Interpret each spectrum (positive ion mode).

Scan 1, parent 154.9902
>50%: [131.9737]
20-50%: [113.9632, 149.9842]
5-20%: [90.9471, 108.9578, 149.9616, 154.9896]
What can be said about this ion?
Reads as inorganic or metal-containing ion. Estimated probability 0.80. RT 1.5 min.

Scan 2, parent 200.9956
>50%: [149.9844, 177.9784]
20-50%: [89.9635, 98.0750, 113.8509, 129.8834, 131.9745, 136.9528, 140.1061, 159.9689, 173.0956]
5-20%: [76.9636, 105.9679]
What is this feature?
Reads as inorganic or metal-containing ion. Estimated probability 0.65. RT 1.5 min.

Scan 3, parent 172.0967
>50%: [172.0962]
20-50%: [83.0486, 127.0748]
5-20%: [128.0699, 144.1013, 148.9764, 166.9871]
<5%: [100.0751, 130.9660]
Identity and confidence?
C8H14NO3+; most likely C8H13NO3 as [M+H]+. No structure assigned. Estimated probability 0.85. RT 1.6 min.
Structure candidates for C8H13NO3 [M+H]+, most likely first: 1,4-dioxa-8-azaspiro[4.5]decane-8-carbaldehyde, O=CN1CCC2(CC1)OCCO2 (0.36); 1,4-dioxa-9-azaspiro[4.5]decane-9-carbaldehyde, O=CN1CCCC2(C1)OCCO2 (0.07); not listed (0.57)
Fragment ions: 172.0962: C8H14NO3+ precursor; 144.1013: C7H14NO2+ (CO lost); 128.0699: C6H10NO2+ (C2H4O lost); 127.0748: C7H11O2+ (CH3NO lost); 100.0751: C5H10NO+ (C3H4O2 lost); 83.0486: C5H7O+ (C3H7NO2 lost)

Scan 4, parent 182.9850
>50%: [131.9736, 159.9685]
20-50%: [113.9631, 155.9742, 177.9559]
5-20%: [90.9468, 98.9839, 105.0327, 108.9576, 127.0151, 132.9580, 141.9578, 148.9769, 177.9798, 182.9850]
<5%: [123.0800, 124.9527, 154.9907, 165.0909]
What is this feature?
Reads as inorganic or metal-containing ion. Estimated probability 0.80. RT 1.6 min.

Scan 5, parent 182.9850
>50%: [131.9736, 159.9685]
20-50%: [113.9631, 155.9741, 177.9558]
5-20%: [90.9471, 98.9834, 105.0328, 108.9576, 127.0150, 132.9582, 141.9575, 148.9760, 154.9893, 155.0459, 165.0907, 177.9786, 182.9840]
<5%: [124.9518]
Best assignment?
Reads as inorganic or metal-containing ion. Estimated probability 0.80. RT 1.6 min.

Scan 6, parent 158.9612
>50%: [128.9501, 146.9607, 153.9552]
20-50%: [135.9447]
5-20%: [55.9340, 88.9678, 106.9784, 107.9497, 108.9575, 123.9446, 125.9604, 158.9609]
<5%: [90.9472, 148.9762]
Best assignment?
Reads as inorganic or metal-containing ion. Estimated probability 0.80. RT 1.7 min.

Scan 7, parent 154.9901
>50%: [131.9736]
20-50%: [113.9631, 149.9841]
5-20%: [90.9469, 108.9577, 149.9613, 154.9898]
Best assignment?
Reads as inorganic or metal-containing ion. Estimated probability 0.80. RT 1.7 min.

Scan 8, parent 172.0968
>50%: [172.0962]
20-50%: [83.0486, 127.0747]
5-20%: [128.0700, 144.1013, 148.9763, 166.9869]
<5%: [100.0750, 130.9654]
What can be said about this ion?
C8H14NO3+; most likely C8H13NO3 as [M+H]+. No structure assigned. Estimated probability 0.85. RT 1.8 min.
Structure candidates for C8H13NO3 [M+H]+, most likely first: 1,4-dioxa-8-azaspiro[4.5]decane-8-carbaldehyde, O=CN1CCC2(CC1)OCCO2 (0.36); 1,4-dioxa-9-azaspiro[4.5]decane-9-carbaldehyde, O=CN1CCCC2(C1)OCCO2 (0.07); not listed (0.57)
Fragment ions: 172.0962: C8H14NO3+ precursor; 144.1013: C7H14NO2+ (CO lost); 128.0700: C6H10NO2+ (C2H4O lost); 127.0747: C7H11O2+ (CH3NO lost); 100.0750: C5H10NO+ (C3H4O2 lost); 83.0486: C5H7O+ (C3H7NO2 lost)

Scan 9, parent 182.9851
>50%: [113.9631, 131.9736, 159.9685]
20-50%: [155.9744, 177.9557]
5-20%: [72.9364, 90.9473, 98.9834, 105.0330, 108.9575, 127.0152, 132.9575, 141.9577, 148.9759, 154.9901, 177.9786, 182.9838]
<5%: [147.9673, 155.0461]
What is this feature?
Reads as inorganic or metal-containing ion. Estimated probability 0.80. RT 1.8 min.

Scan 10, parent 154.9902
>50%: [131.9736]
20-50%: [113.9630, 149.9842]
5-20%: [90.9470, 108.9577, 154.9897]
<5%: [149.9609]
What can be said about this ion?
Reads as inorganic or metal-containing ion. Estimated probability 0.80. RT 1.8 min.

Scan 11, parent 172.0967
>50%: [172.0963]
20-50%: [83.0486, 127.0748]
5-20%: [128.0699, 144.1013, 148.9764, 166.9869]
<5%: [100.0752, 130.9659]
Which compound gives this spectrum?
C8H14NO3+; most likely C8H13NO3 as [M+H]+. No structure assigned. Estimated probability 0.85. RT 1.8 min.
Structure candidates for C8H13NO3 [M+H]+, most likely first: 1,4-dioxa-8-azaspiro[4.5]decane-8-carbaldehyde, O=CN1CCC2(CC1)OCCO2 (0.36); 1,4-dioxa-9-azaspiro[4.5]decane-9-carbaldehyde, O=CN1CCCC2(C1)OCCO2 (0.07); not listed (0.57)
Fragment ions: 172.0963: C8H14NO3+ precursor; 144.1013: C7H14NO2+ (CO lost); 128.0699: C6H10NO2+ (C2H4O lost); 127.0748: C7H11O2+ (CH3NO lost); 100.0752: C5H10NO+ (C3H4O2 lost); 83.0486: C5H7O+ (C3H7NO2 lost)

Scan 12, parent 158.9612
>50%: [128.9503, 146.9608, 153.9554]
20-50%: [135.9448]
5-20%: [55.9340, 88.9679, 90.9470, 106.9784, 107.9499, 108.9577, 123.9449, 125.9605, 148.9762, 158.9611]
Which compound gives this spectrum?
Reads as inorganic or metal-containing ion. Estimated probability 0.80. RT 1.8 min.

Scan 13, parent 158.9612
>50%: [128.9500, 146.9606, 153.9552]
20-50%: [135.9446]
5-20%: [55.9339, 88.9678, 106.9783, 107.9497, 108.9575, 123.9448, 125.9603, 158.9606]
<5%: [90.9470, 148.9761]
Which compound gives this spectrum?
Reads as inorganic or metal-containing ion. Estimated probability 0.80. RT 1.9 min.

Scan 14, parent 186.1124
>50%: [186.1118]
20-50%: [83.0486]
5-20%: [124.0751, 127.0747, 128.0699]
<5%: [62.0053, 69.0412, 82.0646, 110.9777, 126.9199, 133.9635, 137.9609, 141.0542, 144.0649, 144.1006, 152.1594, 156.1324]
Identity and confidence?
C9H16NO3+; most likely C9H15NO3 as [M+H]+. No structure assigned. Estimated probability 0.89. RT 1.9 min.
Structure candidates for C9H15NO3 [M+H]+, most likely first: 1-(1,4-dioxa-8-azaspiro[4.5]decan-8-yl)ethanone, CC(=O)N1CCC2(CC1)OCCO2 (0.50); not listed (0.50)
Fragment ions: 186.1118: C9H16NO3+ precursor; 144.1006: C7H14NO2+ (C2H2O lost); 144.0649: C6H10NO3+ (C3H6 lost); 141.0542: C7H9O3+ (C2H7N lost); 128.0699: C6H10NO2+ (C3H6O lost); 127.0747: C7H11O2+ (C2H5NO lost); 124.0751: C7H10NO+ (C2H6O2 lost); 83.0486: C5H7O+ (C4H9NO2 lost); 82.0646: C5H8N+ (C4H8O3 lost)

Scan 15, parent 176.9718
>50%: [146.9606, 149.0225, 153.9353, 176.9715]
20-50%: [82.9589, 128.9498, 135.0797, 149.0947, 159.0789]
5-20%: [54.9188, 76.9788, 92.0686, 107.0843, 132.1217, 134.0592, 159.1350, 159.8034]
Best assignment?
Neutral losses: CH2O to 146.9606. RT 1.9 min.

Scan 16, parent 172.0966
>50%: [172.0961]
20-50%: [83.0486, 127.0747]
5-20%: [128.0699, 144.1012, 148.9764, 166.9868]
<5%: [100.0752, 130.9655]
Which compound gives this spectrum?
C8H14NO3+; most likely C8H13NO3 as [M+H]+. No structure assigned. Estimated probability 0.85. RT 2.0 min.
Structure candidates for C8H13NO3 [M+H]+, most likely first: 1,4-dioxa-8-azaspiro[4.5]decane-8-carbaldehyde, O=CN1CCC2(CC1)OCCO2 (0.36); 1,4-dioxa-9-azaspiro[4.5]decane-9-carbaldehyde, O=CN1CCCC2(C1)OCCO2 (0.07); not listed (0.57)
Fragment ions: 172.0961: C8H14NO3+ precursor; 144.1012: C7H14NO2+ (CO lost); 128.0699: C6H10NO2+ (C2H4O lost); 127.0747: C7H11O2+ (CH3NO lost); 100.0752: C5H10NO+ (C3H4O2 lost); 83.0486: C5H7O+ (C3H7NO2 lost)

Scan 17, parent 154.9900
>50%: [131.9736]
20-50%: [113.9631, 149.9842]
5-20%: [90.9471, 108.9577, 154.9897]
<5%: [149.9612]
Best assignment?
Reads as inorganic or metal-containing ion. Estimated probability 0.80. RT 2.0 min.

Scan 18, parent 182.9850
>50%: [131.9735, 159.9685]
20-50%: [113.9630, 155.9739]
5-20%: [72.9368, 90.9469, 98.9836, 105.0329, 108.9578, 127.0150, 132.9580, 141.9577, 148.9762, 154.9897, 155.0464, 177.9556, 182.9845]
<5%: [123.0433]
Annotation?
Reads as inorganic or metal-containing ion. Estimated probability 0.80. RT 2.1 min.

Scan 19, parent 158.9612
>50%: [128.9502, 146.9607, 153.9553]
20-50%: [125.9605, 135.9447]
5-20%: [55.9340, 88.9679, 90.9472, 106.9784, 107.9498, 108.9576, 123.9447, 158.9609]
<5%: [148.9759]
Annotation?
Reads as inorganic or metal-containing ion. Estimated probability 0.80. RT 2.1 min.

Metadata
Acquired on: LTQ Orbitrap Elite
Study design: Marine dissolved organic matter was collected from a pier over a diel cycle in 2022 and profiled by non-targeted LC-MS/MS in positive mode.
Sample metadata: method: positive mode DDA LC-MS/MS, LTQ Orbitrap Elite; run type: blank
Title: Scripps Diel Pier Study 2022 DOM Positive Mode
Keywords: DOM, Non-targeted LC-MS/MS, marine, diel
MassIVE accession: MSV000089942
